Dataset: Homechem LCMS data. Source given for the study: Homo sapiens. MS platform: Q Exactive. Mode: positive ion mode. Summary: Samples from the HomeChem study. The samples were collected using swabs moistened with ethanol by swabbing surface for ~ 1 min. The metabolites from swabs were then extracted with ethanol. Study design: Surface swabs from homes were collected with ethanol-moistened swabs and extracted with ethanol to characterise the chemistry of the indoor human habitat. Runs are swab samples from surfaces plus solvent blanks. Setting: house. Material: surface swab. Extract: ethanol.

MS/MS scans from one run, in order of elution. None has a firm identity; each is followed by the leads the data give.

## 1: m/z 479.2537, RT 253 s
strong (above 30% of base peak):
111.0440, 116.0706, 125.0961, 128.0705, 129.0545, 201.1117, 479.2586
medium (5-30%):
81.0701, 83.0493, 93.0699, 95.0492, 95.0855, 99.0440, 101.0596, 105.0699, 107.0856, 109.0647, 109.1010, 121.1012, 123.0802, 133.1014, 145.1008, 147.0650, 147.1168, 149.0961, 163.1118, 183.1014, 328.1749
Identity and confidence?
Tentative formulas, best first: C28H35N2O5+ 0.70. The first would be C28H34N2O5 as [M+H]+. Under C28H35N2O5+: fragment formulas: 201.1117 C10H17O4+, 183.1014 C10H15O3+, 163.1118 C11H15O+, 149.0961 C10H13O+, 147.1168 C11H15+, 147.0650 C6H11O4+, 145.1008 C11H13+, 133.1014 C10H13+, 129.0545 C6H9O3+, 128.0705 C6H10NO2+, 125.0961 C8H13O+, 123.0802 C8H11O+, 121.1012 C9H13+, 116.0706 C5H10NO2+, 111.0440 C6H7O2+, 109.1010 C8H13+, 109.0647 C7H9O+, 107.0856 C8H11+, 105.0699 C8H9+, 101.0596 C5H9O2+, 99.0440 C5H7O2+, 95.0855 C7H11+, 95.0492 C6H7O+, 93.0699 C7H9+, 83.0493 C5H7O+, 81.0701 C6H9+.

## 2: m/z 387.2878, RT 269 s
strong (above 30% of base peak):
280.2273 [C17H30NO2+], 298.2377 [C17H32NO3+], 387.2849 [C20H39N2O5+ precursor]
medium (5-30%):
81.0701 [C6H9+], 93.0700 [C7H9+], 95.0855 [C7H11+], 107.0854 [C8H11+], 116.0707 [C5H10NO2+], 121.1011 [C9H13+], 125.0962 [C8H13O+], 133.0967 [C5H13N2O2+], 266.2483 [C17H32NO+], 277.2165 [C18H29O2+], 284.2584 [C17H34NO2+], 369.2755 [C20H37N2O4+], 370.2589 [C20H36NO5+]
weak (below 5%):
83.0856 [C6H11+], 97.1011 [C7H13+], 98.0601 [C5H8NO+], 137.0597 [C8H9O2+], 139.1120 [C9H15O+], 147.1168 [C11H15+]
What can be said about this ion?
Best ion formula, uncertain: C20H39N2O5+. Confidence 0.78.

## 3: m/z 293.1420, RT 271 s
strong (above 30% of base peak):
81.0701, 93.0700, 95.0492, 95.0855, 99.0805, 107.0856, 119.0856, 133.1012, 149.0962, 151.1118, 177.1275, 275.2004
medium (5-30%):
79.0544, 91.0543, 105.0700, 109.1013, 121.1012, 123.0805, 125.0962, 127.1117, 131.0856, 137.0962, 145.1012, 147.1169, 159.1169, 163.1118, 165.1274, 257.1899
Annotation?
Fragments with one fitting formula: 165.1274 C11H17O+, 163.1118 C11H15O+, 159.1169 C12H15+, 151.1118 C10H15O+, 149.0962 C10H13O+, 147.1169 C11H15+, 145.1012 C11H13+, 137.0962 C9H13O+, 133.1012 C10H13+, 131.0856 C10H11+, 127.1117 C8H15O+, 125.0962 C8H13O+, 123.0805 C8H11O+, 121.1012 C9H13+, 119.0856 C9H11+, 109.1013 C8H13+, 107.0856 C8H11+, 105.0700 C8H9+, 99.0805 C6H11O+, 95.0855 C7H11+, 95.0492 C6H7O+, 93.0700 C7H9+, 91.0543 C7H7+, 81.0701 C6H9+, 79.0544 C6H7+. Commonly read as 91.0543 (benzyl or tropylium), though other structures fit.

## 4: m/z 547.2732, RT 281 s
strong (above 30% of base peak):
101.0598 [C5H9O2+], 111.0441 [C6H7O2+], 129.0546 [C6H9O3+], 147.0652 [C6H11O4+], 201.1120 [C10H17O4+]
medium (5-30%):
83.0493 [C5H7O+], 99.0440 [C5H7O2+], 107.0856 [C8H11+], 125.0961 [C8H13O+], 183.1015 [C10H15O3+], 329.1600 [C16H25O7+], 401.2173 [C20H33O8+]
weak (below 5%):
93.0700 [C7H9+], 95.0856 [C7H11+], 123.0801 [C8H11O+], 133.1009 [C10H13+]
Identity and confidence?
Likely formula C26H42O12 ([M+H]+, ion C26H43O12+). Confidence 0.83.
Possible structures for C26H42O12 [M+H]+ (probability): O=C(O)CCCCC(=O)OCCCCOC(=O)CCCCC(=O)OCCCCOC(=O)CCCCC(=O)O (in silico), p=13%; not listed, p=87%

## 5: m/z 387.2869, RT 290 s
strong (above 30% of base peak):
116.0707 [C5H10NO2+], 280.2273 [C17H30NO2+]
medium (5-30%):
115.0867 [C5H11N2O+], 133.0971 [C5H13N2O2+], 298.2376 [C17H32NO3+], 341.2808 [C19H37N2O3+], 369.2757 [C20H37N2O4+]
weak (below 5%):
359.2908 [C19H39N2O4+]
Best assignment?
Best ion formula, uncertain: C20H39N2O5+. Class: Carboxylic acids and derivatives. Confidence 0.69.
Possible structures for C20H38N2O5 [M+H]+ (probability): NCCCC(NC(=O)CCCCCCCCCCCCCC(=O)O)C(=O)O (in silico), p=15%; not listed, p=85%

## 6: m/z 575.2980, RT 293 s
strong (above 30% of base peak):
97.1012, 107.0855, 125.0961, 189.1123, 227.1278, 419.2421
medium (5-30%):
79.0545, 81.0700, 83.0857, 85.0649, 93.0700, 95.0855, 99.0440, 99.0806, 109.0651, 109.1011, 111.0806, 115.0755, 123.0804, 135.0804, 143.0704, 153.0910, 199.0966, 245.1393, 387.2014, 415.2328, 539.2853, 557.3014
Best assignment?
Fragments with one fitting formula: 143.0704 C7H11O3+, 135.0804 C9H11O+, 125.0961 C8H13O+, 123.0804 C8H11O+, 115.0755 C6H11O2+, 111.0806 C7H11O+, 109.1011 C8H13+, 109.0651 C7H9O+, 107.0855 C8H11+, 99.0806 C6H11O+, 99.0440 C5H7O2+, 97.1012 C7H13+, 95.0855 C7H11+, 93.0700 C7H9+, 85.0649 C5H9O+, 83.0857 C6H11+, 81.0700 C6H9+, 79.0545 C6H7+. Tentative formulas, best first: C28H48O10P+ 0.33.

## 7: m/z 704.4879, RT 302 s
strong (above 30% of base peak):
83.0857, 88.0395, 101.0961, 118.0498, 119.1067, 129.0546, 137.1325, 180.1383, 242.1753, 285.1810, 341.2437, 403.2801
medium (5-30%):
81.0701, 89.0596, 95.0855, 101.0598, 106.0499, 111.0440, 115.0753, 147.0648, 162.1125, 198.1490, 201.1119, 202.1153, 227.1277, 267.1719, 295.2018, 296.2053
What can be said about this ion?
Fragments with one fitting formula: 162.1125 C7H16NO3+, 137.1325 C10H17+, 129.0546 C6H9O3+, 119.1067 C6H15O2+, 118.0498 C4H8NO3+, 115.0753 C6H11O2+, 111.0440 C6H7O2+, 106.0499 C3H8NO3+, 101.0961 C6H13O+, 101.0598 C5H9O2+, 95.0855 C7H11+, 89.0596 C4H9O2+, 88.0395 C3H6NO2+, 83.0857 C6H11+, 81.0701 C6H9+.

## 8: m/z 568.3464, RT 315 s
strong (above 30% of base peak):
89.0598 [C4H9O2+], 105.0699 [C8H9+], 121.0648 [C8H9O+], 133.0859 [C6H13O3+]
medium (5-30%):
87.0442 [C4H7O2+], 91.0540 [C7H7+], 93.0700 [C7H9+], 95.0490 [C6H7O+], 119.0490 [C8H7O+], 119.0857 [C9H11+], 125.0960 [C8H13O+], 131.0854 [C10H11+], 147.0804 [C10H11O+], 149.0965 [C10H13O+], 153.0911 [C9H13O2+], 165.0908 [C10H13O2+], 177.1120 [C8H17O4+], 209.1172 [C12H17O3+], 223.1117 [C16H15O+], 269.1537 [C18H21O2+], 447.2592 [C22H39O9+], 551.3217 [C30H47O9+]
weak (below 5%):
79.0544 [C6H7+], 99.0441 [C5H7O2+], 129.0696 [C10H9+], 184.0732, 191.1072 [C12H15O2+], 225.1276 [C16H17O+]
Identity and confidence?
Likely formula C30H46O9 ([M+NH4]+, ion C30H50NO9+). Confidence 0.88.
Possible structures for C30H46O9 [M+NH4]+ (probability): CC(c1ccccc1)c1ccc(OCCOCCOCCOCCOCCOCCOCCOCCO)cc1 (in silico), p=10%; not listed, p=90%

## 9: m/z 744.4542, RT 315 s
strong (above 30% of base peak):
89.0598 [C4H9O2+], 105.0700 [C8H9+], 121.0648 [C8H9O+], 133.0859 [C6H13O3+]
medium (5-30%):
87.0441 [C4H7O2+], 91.0543 [C7H7+], 93.0700 [C7H9+], 103.0543 [C8H7+], 119.0489 [C8H7O+], 119.0855 [C9H11+], 131.0706 [C6H11O3+], 131.0855 [C10H11+], 147.0805 [C10H11O+], 149.0963 [C10H13O+], 165.0913 [C10H13O2+], 177.1123 [C8H17O4+], 269.1537 [C18H21O2+]
weak (below 5%):
225.1276 [C16H17O+]
What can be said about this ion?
Best ion formula, uncertain: C38H66NO13+. Confidence 0.59.

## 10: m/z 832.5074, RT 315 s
strong (above 30% of base peak):
89.0598 [C4H9O2+], 105.0699 [C8H9+], 121.0648 [C8H9O+], 133.0860 [C6H13O3+]
medium (5-30%):
87.0441 [C4H7O2+], 91.0541 [C7H7+], 91.0754 [C4H11O2+], 93.0699 [C7H9+], 119.0493 [C8H7O+], 119.0860 [C9H11+], 129.0696 [C10H9+], 131.0706 [C6H11O3+], 131.0856 [C10H11+], 137.1324 [C10H17+], 147.0654 [C6H11O4+], 147.0804 [C10H11O+], 149.0962 [C10H13O+], 165.0904 [C10H13O2+], 177.1123 [C8H17O4+], 180.1384 [C11H18NO+], 197.1648, 198.1487 [C11H20NO2+], 223.1118 [C16H15O+], 269.1537 [C18H21O2+], 285.1812, 295.2017, 313.2129, 415.2796
What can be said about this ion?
Likely formula C42H70O15 ([M+NH4]+, ion C42H74NO15+). Confidence 0.81.

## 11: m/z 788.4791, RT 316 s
strong (above 30% of base peak):
89.0597 [C4H9O2+], 105.0699 [C8H9+], 121.0648 [C8H9O+], 133.0859 [C6H13O3+]
medium (5-30%):
87.0441 [C4H7O2+], 91.0541 [C7H7+], 93.0696 [C7H9+], 119.0491 [C8H7O+], 131.0855 [C10H11+], 147.0805 [C10H11O+], 149.0965 [C10H13O+], 165.0905 [C10H13O2+], 177.1122 [C8H17O4+], 223.1116 [C16H15O+], 225.1283 [C16H17O+], 269.1542 [C18H21O2+]
weak (below 5%):
103.0542 [C8H7+], 131.0704 [C6H11O3+]
Identity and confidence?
Likely formula C40H66O14 ([M+NH4]+, ion C40H70NO14+). Confidence 0.80.

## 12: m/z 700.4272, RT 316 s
strong (above 30% of base peak):
89.0598 [C4H9O2+], 105.0699 [C8H9+], 121.0648 [C8H9O+], 133.0860 [C6H13O3+]
medium (5-30%):
87.0442 [C4H7O2+], 91.0543 [C7H7+], 93.0700 [C7H9+], 95.0492 [C6H7O+], 95.0856 [C7H11+], 99.0442 [C5H7O2+], 107.0854 [C8H11+], 119.0857 [C9H11+], 121.1012 [C9H13+], 125.0960 [C8H13O+], 129.0700 [C10H9+], 131.0703 [C6H11O3+], 131.0854 [C10H11+], 147.0806 [C10H11O+], 149.0960 [C10H13O+], 165.0914 [C10H13O2+], 177.1121 [C8H17O4+], 193.1223 [C12H17O2+], 223.1123 [C16H15O+], 225.1277 [C16H17O+], 269.1543 [C18H21O2+]
weak (below 5%):
81.0702 [C6H9+], 119.0492 [C8H7O+], 167.1067 [C10H15O2+]
What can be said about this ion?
Likely formula C36H58O12 ([M+NH4]+, ion C36H62NO12+). A better scan would help confirm this. Confidence 0.87.

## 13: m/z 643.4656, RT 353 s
strong (above 30% of base peak):
89.0597 [C4H9O2+], 133.0861 [C6H13O3+]
medium (5-30%):
81.0700 [C6H9+], 83.0491 [C5H7O+], 83.0859 [C6H11+], 85.1013 [C6H13+], 87.0442 [C4H7O2+], 91.0542 [C7H7+], 93.0699 [C7H9+], 95.0857 [C7H11+], 97.1012 [C7H13+], 99.0440 [C5H7O2+], 107.0856 [C8H11+], 109.0644 [C7H9O+], 109.1010 [C8H13+], 119.0856 [C9H11+], 121.1008 [C9H13+], 123.0802 [C8H11O+], 125.0964 [C8H13O+], 133.1011 [C10H13+], 134.1212, 135.0799 [C9H11O+], 135.1167 [C10H15+], 145.1013 [C11H13+], 147.1167 [C11H15+], 159.1169 [C12H15+], 177.1118 [C8H17O4+], 227.1268 [C12H19O4+]
Identity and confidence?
The ion is C32H67O12+. A better scan would help confirm this. Confidence 0.92.

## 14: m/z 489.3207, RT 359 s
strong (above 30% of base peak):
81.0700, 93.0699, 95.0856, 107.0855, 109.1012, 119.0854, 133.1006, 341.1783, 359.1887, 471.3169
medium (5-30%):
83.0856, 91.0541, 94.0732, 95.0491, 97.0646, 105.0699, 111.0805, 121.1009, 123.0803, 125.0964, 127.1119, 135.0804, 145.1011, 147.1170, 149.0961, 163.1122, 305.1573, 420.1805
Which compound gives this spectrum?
Fragments with one fitting formula: 163.1122 C11H15O+, 149.0961 C10H13O+, 147.1170 C11H15+, 145.1011 C11H13+, 135.0804 C9H11O+, 133.1006 C10H13+, 127.1119 C8H15O+, 125.0964 C8H13O+, 123.0803 C8H11O+, 121.1009 C9H13+, 119.0854 C9H11+, 111.0805 C7H11O+, 109.1012 C8H13+, 107.0855 C8H11+, 105.0699 C8H9+, 97.0646 C6H9O+, 95.0856 C7H11+, 95.0491 C6H7O+, 93.0699 C7H9+, 91.0541 C7H7+, 83.0856 C6H11+, 81.0700 C6H9+. Commonly read as 91.0541 (benzyl or tropylium), though other structures fit.

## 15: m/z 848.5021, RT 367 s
strong (above 30% of base peak):
89.0598 [C4H9O2+], 105.0700 [C8H9+], 147.0805 [C10H11O+]
medium (5-30%):
87.0442 [C4H7O2+], 117.0910 [C6H13O2+], 121.0648 [C8H9O+], 131.0854 [C10H11+], 133.0859 [C6H13O3+], 149.0962 [C10H13O+], 177.1120 [C8H17O4+], 225.1275
Annotation?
Best ion formula, uncertain: C37H79NNaO16S+. This ion alone may not settle the call. Confidence 0.75.
